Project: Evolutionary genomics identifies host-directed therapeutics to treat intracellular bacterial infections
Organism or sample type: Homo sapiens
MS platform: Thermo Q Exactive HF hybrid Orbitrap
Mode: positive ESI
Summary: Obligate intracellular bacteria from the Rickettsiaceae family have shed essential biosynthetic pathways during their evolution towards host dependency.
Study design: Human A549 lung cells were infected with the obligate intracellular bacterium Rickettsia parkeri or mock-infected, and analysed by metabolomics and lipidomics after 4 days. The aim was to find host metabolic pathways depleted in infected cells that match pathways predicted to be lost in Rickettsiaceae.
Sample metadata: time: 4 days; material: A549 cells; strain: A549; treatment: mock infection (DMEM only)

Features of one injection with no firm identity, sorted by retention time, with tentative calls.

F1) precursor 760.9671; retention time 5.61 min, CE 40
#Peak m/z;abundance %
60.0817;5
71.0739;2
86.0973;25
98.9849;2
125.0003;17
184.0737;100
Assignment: Small ions: 86.0973 C5H12N+, 60.0817 C3H10N+. No confident formula. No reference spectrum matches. The spectrum may be mixed.

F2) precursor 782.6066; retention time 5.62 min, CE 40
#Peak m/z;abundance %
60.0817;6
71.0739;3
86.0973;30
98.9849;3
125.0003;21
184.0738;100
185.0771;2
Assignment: Best ion formula, uncertain: C45H85NO7P+.
Peak assignments: 60.0817 C3H10N+; 86.0973 C5H12N+; 125.0003 C2H6O4P+; 184.0738 C5H15NO4P+

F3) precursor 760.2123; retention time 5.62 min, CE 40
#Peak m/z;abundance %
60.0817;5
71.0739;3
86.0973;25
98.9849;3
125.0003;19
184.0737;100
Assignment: Small ions: 86.0973 C5H12N+, 60.0817 C3H10N+. No confident formula. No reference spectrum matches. The spectrum may be mixed.
